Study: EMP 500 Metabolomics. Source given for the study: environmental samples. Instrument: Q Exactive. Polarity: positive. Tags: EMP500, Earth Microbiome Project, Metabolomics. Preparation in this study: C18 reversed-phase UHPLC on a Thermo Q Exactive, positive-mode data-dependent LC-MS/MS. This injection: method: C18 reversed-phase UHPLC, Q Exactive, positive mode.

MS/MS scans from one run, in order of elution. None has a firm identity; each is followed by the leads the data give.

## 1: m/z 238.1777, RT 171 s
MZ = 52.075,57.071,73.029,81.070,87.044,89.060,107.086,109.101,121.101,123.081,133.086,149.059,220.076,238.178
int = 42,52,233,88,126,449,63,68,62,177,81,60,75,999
By mass alone: 133.086 C6H13O3+, 89.060 C4H9O2+, 87.044 C4H7O2+, 73.029 C3H5O2+, 57.071 C4H9+. Formula: undetermined. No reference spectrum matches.

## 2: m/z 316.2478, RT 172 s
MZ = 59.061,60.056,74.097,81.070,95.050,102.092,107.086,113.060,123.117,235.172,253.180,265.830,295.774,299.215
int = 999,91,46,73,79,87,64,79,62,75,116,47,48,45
The ion is C17H34NO4+. This scan alone may not settle the call.

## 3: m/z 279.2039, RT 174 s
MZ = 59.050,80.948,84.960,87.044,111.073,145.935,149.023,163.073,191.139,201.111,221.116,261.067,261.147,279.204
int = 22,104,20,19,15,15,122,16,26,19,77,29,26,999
The ion is C14H28N2NaO2+. This ion alone may not settle the call.

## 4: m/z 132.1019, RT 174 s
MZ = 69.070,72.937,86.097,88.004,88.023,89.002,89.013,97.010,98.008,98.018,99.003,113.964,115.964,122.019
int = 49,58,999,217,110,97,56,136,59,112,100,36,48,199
ann = C5H9+,-,C5H12N+,-,-,-,-,-,-,-,-,-,-,-
[M+H]+ of C6H13NO2; a weak lead is Leucine, CC(C)CC(N)C(=O)O or something close to it. Class: Carboxylic acids and derivatives.
Structure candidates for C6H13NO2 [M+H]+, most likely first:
- Leucine, CC(C)CC(N)C(=O)O, p=0.52
- Isoleucine, CCC(C)C(N)C(=O)O, p=0.08
- other, p=0.40

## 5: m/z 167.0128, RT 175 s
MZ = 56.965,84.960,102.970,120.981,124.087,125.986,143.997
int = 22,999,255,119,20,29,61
Likely calcium adduct ion: CaC5H7N2O2+.

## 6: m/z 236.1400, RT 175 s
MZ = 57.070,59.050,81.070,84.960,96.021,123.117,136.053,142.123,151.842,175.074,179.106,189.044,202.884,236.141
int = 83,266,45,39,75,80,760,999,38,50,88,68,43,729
ann = C4H9+,C3H7O+,C6H9+,-,C2H7ClNO+,C9H15+,C5H11ClNO+,C8H16NO+,-,-,-,-,-,C11H23ClNO2+ precursor
Best ion formula, uncertain: C11H23ClNO2+. This scan alone may not settle the call.
Structure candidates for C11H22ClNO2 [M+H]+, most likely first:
- CC1(C)CC(O)CC(C)(C)N1OCCCl (in silico), p=0.12
- other, p=0.88

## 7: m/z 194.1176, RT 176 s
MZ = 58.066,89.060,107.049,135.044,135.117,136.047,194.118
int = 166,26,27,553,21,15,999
ann = C3H8N+,-,C7H7O+,C8H7O2+,-,-,C11H16NO2+ precursor
Likely formula C11H16NO2 ([M]+, ion C11H16NO2+).
Structure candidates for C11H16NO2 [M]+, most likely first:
- (4-carboxyphenyl)methyl-trimethylazanium, C[N+](C)(C)Cc1ccc(C(=O)O)cc1, p=0.57
- (3-carboxyphenyl)methyl-trimethylazanium, C[N+](C)(C)Cc1cccc(C(=O)O)c1, p=0.06
- other, p=0.37

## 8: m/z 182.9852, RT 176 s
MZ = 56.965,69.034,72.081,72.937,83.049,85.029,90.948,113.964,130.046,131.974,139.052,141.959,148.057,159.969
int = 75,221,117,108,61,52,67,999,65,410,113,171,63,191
Reads as inorganic or metal-containing ion.

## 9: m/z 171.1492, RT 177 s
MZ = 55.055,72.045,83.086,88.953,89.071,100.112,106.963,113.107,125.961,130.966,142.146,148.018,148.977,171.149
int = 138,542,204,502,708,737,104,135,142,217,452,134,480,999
ann = C4H7+,C3H6NO+,C6H11+,-,C3H9N2O+,C6H14N+,-,C6H13N2+,-,-,-,-,-,C9H19N2O+ precursor
Likely formula C9H18N2O ([M+H]+, ion C9H19N2O+).
Structure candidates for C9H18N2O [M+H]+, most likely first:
- 3-Cyclohexyl-1,1-dimethylurea, CN(C)C(=O)NC1CCCCC1, p=0.32
- 1-Cyclohexyl-3-ethylurea, CCNC(=O)NC1CCCCC1, p=0.04
- other, p=0.64

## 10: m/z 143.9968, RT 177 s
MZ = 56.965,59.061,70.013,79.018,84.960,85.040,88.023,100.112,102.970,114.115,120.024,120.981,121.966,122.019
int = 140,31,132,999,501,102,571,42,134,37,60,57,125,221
By mass alone: 79.018 C5H3O+. Formula: undetermined. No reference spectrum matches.

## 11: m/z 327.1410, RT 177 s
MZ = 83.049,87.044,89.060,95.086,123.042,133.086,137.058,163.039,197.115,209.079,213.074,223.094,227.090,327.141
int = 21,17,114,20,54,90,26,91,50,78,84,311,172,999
ann = C5H7O+,C4H7O2+,C4H9O2+,C7H11+,C5H8NaO2+,C6H13O3+,C6H10NaO2+,C9H7O3+,C9H18NaO3+,C9H14NaO4+,C8H14NaO5+,C10H16NaO4+,C9H16NaO5+,C14H24NaO7+ precursor
Likely formula C14H24O7 ([M+Na]+, ion C14H24NaO7+).
Structure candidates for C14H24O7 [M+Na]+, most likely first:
- CCOC(=O)CC(C)OC(=O)CC(C)OC(=O)CC(C)O, p=0.22
- 6-[4-(4-hydroxybutanoyloxy)butanoyloxy]hexanoic acid, O=C(O)CCCCCOC(=O)CCCOC(=O)CCCO, p=0.03
- other, p=0.75

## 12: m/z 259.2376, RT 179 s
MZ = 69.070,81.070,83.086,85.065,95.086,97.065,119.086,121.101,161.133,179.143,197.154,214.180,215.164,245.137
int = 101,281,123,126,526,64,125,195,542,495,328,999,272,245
ann = C5H9+,C6H9+,C6H11+,C5H9O+,C7H11+,C6H9O+,C9H11+,C9H13+,-,-,-,C12H24NO2+,-,-
Likely formula C14H30N2O2 ([M+H]+, ion C14H31N2O2+). This scan alone may not settle the call.

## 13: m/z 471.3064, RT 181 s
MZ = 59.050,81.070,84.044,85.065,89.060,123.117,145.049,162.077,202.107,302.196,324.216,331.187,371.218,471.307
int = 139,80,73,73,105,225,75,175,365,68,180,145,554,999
ann = C3H7O+,C6H9+,C4H6NO+,C5H9O+,-,C9H15+,C6H9O4+,C6H12NO4+,C9H16NO4+,C15H28NO5+,C18H30NO4+,C15H27N2O6+,C18H31N2O6+,C24H43N2O7+ precursor
Best ion formula, uncertain: C24H43N2O7+.

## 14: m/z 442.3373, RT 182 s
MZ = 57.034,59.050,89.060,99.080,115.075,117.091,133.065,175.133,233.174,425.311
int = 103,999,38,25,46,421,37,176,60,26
ann = C3H5O+,C3H7O+,-,-,C6H11O2+,C6H13O2+,-,C9H19O3+,C12H25O4+,-
Likely PPG (7), CC(O)COC(C)COC(C)COC(C)COC(C)COC(C)COC(C)CO (C21H44O8, [M+NH4]+). Class: Organooxygen compounds.
Structure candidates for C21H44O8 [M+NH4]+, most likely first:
- PPG (7), CC(O)COC(C)COC(C)COC(C)COC(C)COC(C)COC(C)CO, p=0.86
- CC(O)COCC(C)OCC(C)OCC(C)OCC(C)OCC(C)OCC(C)O, p=0.03
- other, p=0.11

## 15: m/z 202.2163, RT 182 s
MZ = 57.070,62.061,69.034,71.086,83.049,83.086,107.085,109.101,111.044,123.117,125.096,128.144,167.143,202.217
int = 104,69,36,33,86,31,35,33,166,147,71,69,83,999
Best ion formula, uncertain: C12H28NO+.
